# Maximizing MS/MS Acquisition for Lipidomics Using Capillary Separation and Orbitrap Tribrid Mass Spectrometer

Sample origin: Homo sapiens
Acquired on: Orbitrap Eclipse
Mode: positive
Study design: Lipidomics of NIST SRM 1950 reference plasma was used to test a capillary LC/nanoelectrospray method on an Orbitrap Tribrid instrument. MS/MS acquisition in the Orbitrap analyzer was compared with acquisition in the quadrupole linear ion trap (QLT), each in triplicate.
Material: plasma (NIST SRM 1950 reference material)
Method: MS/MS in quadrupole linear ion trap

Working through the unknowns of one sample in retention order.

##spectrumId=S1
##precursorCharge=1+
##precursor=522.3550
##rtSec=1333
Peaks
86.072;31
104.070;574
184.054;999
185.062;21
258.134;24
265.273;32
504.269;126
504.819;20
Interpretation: Ion formula probably C26H53NO7P+. A better scan would help confirm this. Much of the strong signal is not assigned to this ion.

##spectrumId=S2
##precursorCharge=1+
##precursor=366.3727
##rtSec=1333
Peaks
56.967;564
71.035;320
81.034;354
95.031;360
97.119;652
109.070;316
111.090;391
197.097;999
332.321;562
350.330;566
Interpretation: Ion formula C24H48NO+; adduct and structure open. A better scan would help confirm this. Much of the strong signal is not assigned to this ion.

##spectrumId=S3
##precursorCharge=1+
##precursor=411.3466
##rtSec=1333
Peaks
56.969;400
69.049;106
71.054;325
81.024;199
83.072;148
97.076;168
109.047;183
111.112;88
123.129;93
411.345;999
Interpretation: Ion formula C25H47O4+; adduct and structure open. A better scan would help confirm this. Much of the strong signal is not assigned to this ion.

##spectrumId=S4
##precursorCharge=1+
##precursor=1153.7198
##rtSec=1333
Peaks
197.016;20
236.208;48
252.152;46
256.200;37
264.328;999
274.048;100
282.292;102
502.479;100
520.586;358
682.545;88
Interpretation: Ion formula C57H105N2O21+; adduct and structure open. A better scan would help confirm this. Much of the strong signal is not assigned to this ion.

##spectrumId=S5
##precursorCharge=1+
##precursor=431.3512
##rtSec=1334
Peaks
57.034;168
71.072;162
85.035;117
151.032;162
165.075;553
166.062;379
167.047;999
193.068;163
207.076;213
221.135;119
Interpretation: Ion formula probably C28H47O3+. A better scan would help confirm this. Much of the strong signal is not assigned to this ion.

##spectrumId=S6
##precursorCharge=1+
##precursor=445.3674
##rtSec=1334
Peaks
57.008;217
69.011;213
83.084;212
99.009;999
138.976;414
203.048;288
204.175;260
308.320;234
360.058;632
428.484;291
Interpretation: No annotation.

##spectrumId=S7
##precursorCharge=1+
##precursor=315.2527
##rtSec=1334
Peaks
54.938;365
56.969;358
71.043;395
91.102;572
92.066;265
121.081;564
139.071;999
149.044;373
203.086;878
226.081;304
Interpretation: Ion formula C18H35O4+; adduct and structure open. A better scan would help confirm this. Much of the strong signal is not assigned to this ion.

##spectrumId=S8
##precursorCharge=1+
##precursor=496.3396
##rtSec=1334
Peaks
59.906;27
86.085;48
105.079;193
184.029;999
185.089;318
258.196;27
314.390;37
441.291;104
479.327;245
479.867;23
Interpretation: Ion formula C24H51NO7P+; adduct and structure open. A better scan would help confirm this.

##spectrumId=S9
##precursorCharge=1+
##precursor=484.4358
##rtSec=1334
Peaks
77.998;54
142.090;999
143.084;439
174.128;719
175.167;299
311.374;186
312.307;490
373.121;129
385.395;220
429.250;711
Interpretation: Ion formula probably C29H58NO4+. Much of the strong signal is not assigned to this ion.

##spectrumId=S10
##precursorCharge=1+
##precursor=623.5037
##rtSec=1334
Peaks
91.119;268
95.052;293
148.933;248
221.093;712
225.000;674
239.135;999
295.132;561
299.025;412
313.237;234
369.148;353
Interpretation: Ion formula C41H67O4+; adduct and structure open. A better scan would help confirm this. Much of the strong signal is not assigned to this ion.

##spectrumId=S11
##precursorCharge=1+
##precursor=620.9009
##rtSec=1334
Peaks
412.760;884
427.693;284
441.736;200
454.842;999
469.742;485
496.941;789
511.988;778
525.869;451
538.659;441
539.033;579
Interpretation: Reads as inorganic or metal-containing ion. Confidence 0.65.

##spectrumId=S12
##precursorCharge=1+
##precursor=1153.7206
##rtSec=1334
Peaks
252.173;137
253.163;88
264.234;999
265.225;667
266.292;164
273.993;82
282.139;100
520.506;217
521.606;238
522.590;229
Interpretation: Ion formula probably C57H105N2O21+.

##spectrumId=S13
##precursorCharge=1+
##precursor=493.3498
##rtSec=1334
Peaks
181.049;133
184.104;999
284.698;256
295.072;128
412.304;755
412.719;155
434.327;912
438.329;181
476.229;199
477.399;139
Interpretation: Ion formula probably C27H50NaO6+. This ion alone may not settle the call. Much of the strong signal is not assigned to this ion.

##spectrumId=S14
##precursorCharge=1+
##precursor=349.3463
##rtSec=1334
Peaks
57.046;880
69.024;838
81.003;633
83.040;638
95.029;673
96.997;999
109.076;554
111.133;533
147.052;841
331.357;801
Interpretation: Not annotated.

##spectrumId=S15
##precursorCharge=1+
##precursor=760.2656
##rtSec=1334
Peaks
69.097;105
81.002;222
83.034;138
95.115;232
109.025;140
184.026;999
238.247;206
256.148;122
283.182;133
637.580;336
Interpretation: Ion formula probably C33H46NO19+. A better scan would help confirm this. Much of the strong signal is not assigned to this ion.

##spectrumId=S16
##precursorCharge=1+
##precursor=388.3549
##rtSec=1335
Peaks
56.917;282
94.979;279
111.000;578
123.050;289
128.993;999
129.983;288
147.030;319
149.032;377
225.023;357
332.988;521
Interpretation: Ion formula C24H47NNaO+; adduct and structure open. This ion alone may not settle the call. Much of the strong signal is not assigned to this ion.

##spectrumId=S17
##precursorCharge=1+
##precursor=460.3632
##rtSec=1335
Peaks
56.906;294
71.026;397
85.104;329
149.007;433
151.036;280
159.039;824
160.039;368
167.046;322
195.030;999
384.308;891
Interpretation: Ion formula probably C25H50NO6+. Much of the strong signal is not assigned to this ion.

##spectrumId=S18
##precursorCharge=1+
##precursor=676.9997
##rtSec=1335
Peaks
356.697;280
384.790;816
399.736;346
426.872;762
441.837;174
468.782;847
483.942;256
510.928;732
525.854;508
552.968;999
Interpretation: Reads as inorganic or metal-containing ion. Confidence 0.65.

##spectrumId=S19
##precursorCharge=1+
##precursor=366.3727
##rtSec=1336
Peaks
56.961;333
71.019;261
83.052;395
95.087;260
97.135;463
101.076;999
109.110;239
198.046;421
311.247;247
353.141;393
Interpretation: Ion formula C24H48NO+; adduct and structure open. A better scan would help confirm this. Much of the strong signal is not assigned to this ion.

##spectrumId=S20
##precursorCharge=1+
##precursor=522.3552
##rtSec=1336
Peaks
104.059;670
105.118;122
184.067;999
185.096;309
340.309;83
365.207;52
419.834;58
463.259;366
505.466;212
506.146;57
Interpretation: Ion formula probably C26H53NO7P+. Much of the strong signal is not assigned to this ion.

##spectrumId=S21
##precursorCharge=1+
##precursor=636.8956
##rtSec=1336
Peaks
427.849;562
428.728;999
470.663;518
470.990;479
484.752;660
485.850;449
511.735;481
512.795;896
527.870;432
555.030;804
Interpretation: Reads as inorganic or metal-containing ion. Confidence 0.65.

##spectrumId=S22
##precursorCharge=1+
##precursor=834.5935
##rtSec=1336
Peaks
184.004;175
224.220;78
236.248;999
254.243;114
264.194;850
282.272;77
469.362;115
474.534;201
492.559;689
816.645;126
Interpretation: Ion formula probably C44H84NO13+. A better scan would help confirm this.

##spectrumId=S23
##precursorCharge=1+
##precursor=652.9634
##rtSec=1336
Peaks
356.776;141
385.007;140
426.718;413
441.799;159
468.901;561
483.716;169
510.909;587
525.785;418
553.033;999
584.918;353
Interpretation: Reads as inorganic or metal-containing ion. Confidence 0.65.

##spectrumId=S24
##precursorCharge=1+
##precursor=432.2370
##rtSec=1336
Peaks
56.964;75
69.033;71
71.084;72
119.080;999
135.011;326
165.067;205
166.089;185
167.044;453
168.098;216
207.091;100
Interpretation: Unassigned.

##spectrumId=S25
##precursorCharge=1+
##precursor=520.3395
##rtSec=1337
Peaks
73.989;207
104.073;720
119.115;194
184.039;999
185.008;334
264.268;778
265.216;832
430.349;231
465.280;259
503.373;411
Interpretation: C26H51NO7P+; most likely C26H50NO7P as [M+H]+. No structure assigned. Class: Glycerophospholipids. A better scan would help confirm this. Confidence 0.78.
Fragment ions: m/z 184.039 C11H6NO2+; m/z 264.268 C18H34N+; m/z 265.216 C17H29O2+

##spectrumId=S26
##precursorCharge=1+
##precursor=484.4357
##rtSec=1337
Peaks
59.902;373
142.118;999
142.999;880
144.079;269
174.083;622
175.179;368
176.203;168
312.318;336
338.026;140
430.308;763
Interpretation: Ion formula probably C29H58NO4+. A better scan would help confirm this. Much of the strong signal is not assigned to this ion.

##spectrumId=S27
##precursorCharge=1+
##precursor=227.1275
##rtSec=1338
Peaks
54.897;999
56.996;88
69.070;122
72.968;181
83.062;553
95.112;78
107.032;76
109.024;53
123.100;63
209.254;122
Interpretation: Ion formula probably C12H19O4+. A better scan would help confirm this. Much of the strong signal is not assigned to this ion.

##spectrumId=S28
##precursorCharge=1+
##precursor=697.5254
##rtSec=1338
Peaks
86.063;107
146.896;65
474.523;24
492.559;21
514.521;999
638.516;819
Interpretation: Reads as inorganic or metal-containing ion. Confidence 0.65.

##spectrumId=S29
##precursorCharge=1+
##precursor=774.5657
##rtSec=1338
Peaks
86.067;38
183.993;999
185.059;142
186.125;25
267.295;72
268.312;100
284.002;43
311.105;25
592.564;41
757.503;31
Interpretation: Ion formula probably C42H81NO9P+. A better scan would help confirm this.

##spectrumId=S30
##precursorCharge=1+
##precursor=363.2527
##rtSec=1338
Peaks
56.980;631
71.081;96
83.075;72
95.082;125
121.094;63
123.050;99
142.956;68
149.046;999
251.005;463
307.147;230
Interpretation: Ion formula probably C22H35O4+. Much of the strong signal is not assigned to this ion.
